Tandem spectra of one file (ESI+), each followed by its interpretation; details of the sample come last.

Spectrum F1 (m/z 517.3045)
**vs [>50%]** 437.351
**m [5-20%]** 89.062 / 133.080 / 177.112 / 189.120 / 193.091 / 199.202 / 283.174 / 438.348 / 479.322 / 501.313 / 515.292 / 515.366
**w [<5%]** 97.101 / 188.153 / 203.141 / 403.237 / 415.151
Best ion formula, uncertain: C23H49O10S+. This scan alone may not settle the call. Elutes at 5.8 min.

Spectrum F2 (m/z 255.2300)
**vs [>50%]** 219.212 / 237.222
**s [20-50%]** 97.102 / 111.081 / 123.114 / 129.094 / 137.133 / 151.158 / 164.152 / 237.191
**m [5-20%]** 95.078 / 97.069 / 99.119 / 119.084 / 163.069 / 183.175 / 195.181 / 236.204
Tentative formulas, best first: C16H31O2+, score 0.84. Under C16H31O2+: main product ions: 237.222 C16H29O+, 219.212 C16H27+, 183.175 C12H23O+, 137.133 C10H17+, 111.081 C7H11O+, 97.102 C7H13+. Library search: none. Elutes at 5.8 min.

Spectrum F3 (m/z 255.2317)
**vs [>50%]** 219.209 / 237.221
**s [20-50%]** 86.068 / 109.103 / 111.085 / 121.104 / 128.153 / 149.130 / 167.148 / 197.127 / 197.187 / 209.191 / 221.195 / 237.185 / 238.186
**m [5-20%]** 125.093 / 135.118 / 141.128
C16H31O2+; most likely C16H30O2 as [M+H]+. No structure assigned. Some main peaks are unassigned, so the spectrum may be mixed. Elutes at 5.8 min.

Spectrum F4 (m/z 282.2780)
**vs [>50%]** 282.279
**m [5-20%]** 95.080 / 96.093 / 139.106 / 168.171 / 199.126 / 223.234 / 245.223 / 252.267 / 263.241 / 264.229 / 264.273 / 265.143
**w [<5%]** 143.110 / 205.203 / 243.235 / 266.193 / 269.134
Best ion formula, uncertain: C18H36NO+. Elutes at 5.6 min.

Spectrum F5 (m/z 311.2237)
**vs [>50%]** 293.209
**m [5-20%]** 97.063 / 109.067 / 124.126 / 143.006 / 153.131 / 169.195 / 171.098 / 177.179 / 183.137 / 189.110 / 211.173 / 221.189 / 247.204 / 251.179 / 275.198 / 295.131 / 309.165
C18H31O4+; most likely C18H30O4 as [M+H]+. No structure assigned. This scan alone may not settle the call. Estimated probability 0.72. Elutes at 5.6 min.
Peak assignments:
  m/z 169.195 C12H25+
  m/z 183.137 C11H19O2+
  m/z 189.110 C9H17O4+
  m/z 221.189 C15H25O+ loss of C3H6O3
  m/z 247.204 C17H27O+ loss of CH2O2 + H2O
  m/z 275.198 C18H27O2+ loss of 2 H2O
  m/z 293.209 C18H29O3+ loss of H2O

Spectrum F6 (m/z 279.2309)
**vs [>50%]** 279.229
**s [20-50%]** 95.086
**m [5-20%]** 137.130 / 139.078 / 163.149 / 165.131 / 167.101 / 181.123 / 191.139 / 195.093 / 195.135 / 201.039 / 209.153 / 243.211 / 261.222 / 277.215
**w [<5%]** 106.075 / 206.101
Probably FA 18:3, C18H30O2, as [M+H]+. Elutes at 5.9 min.

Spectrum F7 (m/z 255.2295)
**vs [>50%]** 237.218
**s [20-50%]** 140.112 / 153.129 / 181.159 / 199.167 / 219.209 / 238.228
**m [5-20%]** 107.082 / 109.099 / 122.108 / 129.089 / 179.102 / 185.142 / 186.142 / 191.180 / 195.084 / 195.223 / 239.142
Ion formula C16H31O2+; adduct and structure open. This scan alone may not settle the call. Elutes at 5.9 min.

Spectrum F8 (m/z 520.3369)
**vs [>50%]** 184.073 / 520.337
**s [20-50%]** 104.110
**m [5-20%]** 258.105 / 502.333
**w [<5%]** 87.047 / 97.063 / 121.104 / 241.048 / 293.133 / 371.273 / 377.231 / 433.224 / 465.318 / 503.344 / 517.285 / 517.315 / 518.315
A weak lead: LPC 18:2, C26H50NO7P, [M+H]+. Estimated probability 0.65. Elutes at 5.7 min.
Peak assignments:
  m/z 97.063 C6H9O+
  m/z 184.073 C5H15NO4P+
  m/z 520.337 C26H51NO7P+ precursor

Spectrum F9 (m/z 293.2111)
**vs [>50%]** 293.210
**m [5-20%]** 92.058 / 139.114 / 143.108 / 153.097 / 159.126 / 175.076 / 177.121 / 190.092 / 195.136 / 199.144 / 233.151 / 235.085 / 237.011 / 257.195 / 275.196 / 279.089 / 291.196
Best ion formula, uncertain: C18H29O3+. Elutes at 5.6 min.

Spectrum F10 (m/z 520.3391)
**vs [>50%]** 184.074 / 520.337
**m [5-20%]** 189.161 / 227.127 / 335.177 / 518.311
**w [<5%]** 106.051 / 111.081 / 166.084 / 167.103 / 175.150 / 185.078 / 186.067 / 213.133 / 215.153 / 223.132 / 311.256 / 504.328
A weak lead: LPC 18:2, C26H50NO7P, [M+H]+. Estimated probability 0.58. Elutes at 5.6 min.
Peak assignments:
  m/z 106.051 C3H8NO3+
  m/z 111.081 C7H11O+
  m/z 227.127 C12H19O4+
  m/z 311.256 C19H35O3+
  m/z 520.337 C26H51NO7P+ precursor

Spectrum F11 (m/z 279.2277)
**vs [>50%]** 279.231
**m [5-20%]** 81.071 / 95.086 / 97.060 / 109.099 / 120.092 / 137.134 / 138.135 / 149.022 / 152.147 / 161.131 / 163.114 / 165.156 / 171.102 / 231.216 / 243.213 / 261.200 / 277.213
Formula: undetermined. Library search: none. Elutes at 5.9 min.

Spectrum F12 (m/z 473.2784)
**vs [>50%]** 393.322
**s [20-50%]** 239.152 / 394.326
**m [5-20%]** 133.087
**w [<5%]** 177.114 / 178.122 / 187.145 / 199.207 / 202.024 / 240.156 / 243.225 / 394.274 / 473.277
Best ion formula, uncertain: C21H45O9S+. This ion alone may not settle the call. Estimated probability 0.57. Elutes at 5.7 min.
Peak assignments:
  m/z 133.087 C6H13O3+
  m/z 393.322 C21H45O6+ loss of SO3
  m/z 473.277 C21H45O9S+ precursor

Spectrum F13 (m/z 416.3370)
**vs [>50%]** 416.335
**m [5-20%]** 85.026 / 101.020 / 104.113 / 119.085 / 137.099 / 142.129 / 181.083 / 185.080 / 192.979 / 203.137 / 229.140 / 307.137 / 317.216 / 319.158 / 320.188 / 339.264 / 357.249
Best ion formula, uncertain: C23H46NO5+. This scan alone may not settle the call. Elutes at 5.6 min.

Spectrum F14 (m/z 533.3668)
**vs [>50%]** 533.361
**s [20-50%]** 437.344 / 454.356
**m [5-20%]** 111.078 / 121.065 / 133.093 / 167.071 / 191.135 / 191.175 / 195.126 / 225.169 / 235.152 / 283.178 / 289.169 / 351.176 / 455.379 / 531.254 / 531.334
Best ion formula, uncertain: C26H54NaO9+. This ion alone may not settle the call. Elutes at 5.8 min.

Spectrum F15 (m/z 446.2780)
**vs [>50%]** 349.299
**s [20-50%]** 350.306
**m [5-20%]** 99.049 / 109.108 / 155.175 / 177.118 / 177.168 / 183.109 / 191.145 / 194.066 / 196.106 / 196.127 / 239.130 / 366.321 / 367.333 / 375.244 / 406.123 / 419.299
Best ion formula, uncertain: C19H44NO8S+. This scan alone may not settle the call. Elutes at 5.7 min.

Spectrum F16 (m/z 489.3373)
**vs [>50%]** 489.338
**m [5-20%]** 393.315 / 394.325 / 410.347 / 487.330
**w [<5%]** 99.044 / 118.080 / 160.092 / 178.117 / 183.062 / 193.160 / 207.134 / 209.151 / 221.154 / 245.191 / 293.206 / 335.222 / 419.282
Best ion formula, uncertain: C24H50NaO8+. This ion alone may not settle the call. Elutes at 5.8 min.

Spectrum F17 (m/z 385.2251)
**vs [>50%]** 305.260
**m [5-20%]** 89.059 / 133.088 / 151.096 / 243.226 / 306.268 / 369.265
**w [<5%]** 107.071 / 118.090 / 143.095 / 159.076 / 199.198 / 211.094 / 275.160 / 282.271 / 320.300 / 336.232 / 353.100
Ion formula C17H37O7S+; adduct and structure open. This scan alone may not settle the call. Some main peaks are unassigned, so the spectrum may be mixed. Elutes at 5.6 min.

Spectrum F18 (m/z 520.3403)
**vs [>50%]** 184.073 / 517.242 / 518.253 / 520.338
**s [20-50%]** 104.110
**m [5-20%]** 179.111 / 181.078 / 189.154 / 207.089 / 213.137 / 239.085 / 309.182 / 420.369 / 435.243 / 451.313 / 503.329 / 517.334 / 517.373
Best ion formula, uncertain: C26H51NO7P+. Some main peaks are unassigned, so the spectrum may be mixed. Elutes at 5.7 min.

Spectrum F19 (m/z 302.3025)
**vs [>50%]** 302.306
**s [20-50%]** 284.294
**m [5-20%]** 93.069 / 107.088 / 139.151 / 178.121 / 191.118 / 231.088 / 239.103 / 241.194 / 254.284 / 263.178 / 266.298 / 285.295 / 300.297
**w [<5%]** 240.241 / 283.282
Ion formula C18H40NO2+; adduct and structure open. This scan alone may not settle the call. Elutes at 5.8 min.

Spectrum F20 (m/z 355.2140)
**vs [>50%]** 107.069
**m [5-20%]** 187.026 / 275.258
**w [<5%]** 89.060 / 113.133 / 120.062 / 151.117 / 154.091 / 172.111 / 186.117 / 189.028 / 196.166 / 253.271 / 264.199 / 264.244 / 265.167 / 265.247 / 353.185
Best ion formula, uncertain: C16H35O6S+. This scan alone may not settle the call. Estimated probability 0.69. Elutes at 5.9 min.
Structure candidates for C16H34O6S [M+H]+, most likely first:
  2-(2-dodecoxyethoxy)ethyl hydrogen sulfate, CCCCCCCCCCCCOCCOCCOS(=O)(=O)O 0.24
  dodecyl 2-(2-hydroxyethoxy)ethyl sulfate, CCCCCCCCCCCCOS(=O)(=O)OCCOCCO 0.09
  none of these 0.67
Peak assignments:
  m/z 107.069 C4H11O3+
  m/z 187.026 C4H11O6S+
  m/z 275.258 C16H35O3+ loss of SO3

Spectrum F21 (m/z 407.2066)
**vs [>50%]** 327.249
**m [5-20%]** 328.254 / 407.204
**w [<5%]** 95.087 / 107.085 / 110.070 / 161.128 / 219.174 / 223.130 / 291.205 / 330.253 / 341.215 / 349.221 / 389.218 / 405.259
C17H36NaO7S+; most likely C17H36O7S as [M+Na]+. No structure assigned. Likely class: Organic sulfuric acids and derivatives. Estimated probability 0.90. Elutes at 5.5 min.
Structure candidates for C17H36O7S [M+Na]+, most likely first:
  2-[2-(2-undecoxyethoxy)ethoxy]ethyl hydrogen sulfate, CCCCCCCCCCCOCCOCCOCCOS(=O)(=O)O 0.45
  none of these 0.55
Peak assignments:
  m/z 107.085 C8H11+
  m/z 327.249 C17H36NaO4+ loss of SO3
  m/z 407.204 C17H36NaO7S+ precursor

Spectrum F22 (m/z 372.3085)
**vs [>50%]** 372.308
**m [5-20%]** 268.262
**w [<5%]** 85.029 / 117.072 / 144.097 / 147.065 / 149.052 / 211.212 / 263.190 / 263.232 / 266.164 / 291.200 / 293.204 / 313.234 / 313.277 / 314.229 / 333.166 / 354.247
Best ion formula, uncertain: C21H42NO4+. This scan alone may not settle the call. Elutes at 5.7 min.

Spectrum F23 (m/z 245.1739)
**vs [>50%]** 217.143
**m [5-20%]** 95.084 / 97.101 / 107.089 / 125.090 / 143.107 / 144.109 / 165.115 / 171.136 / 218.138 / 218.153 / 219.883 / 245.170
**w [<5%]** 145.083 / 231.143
[M+H]+ of C13H24O4; a weak lead is Diethyl azelate, CCOC(=O)CCCCCCCC(=O)OCC or something close to it. Estimated probability 0.67. Elutes at 5.7 min.
Structure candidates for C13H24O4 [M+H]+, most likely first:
  Diethyl azelate, CCOC(=O)CCCCCCCC(=O)OCC 0.39
  none of these 0.61
Peak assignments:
  m/z 95.084 C7H11+
  m/z 97.101 C7H13+
  m/z 143.107 C8H15O2+
  m/z 217.143 C11H21O4+ loss of C2H4

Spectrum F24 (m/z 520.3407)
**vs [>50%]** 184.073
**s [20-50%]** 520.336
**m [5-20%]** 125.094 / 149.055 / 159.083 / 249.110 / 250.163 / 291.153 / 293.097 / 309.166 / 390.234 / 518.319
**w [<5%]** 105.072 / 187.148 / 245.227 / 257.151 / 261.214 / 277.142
A weak lead: LPC 18:2, C26H50NO7P, [M+H]+. Estimated probability 0.58. Elutes at 5.6 min.
Peak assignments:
  m/z 184.073 C5H15NO4P+
  m/z 187.148 C14H19+
  m/z 245.227 C18H29+
  m/z 249.110 C14H17O4+
  m/z 277.142 C16H21O4+
  m/z 520.336 C26H51NO7P+ precursor

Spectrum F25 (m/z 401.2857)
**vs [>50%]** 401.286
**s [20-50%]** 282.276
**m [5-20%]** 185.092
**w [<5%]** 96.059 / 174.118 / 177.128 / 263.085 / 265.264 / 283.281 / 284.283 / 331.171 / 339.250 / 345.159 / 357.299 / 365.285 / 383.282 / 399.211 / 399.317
Best ion formula, uncertain: C20H42NaO6+. This ion alone may not settle the call. Elutes at 5.8 min.

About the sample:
Species: Homo sapiens
Instrument: maXis
Preparation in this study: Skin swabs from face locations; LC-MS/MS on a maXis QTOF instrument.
Run details: material: facial skin swab; treatment: Colgate facial cleanser; time: day 1, 4 hours after first use
Title: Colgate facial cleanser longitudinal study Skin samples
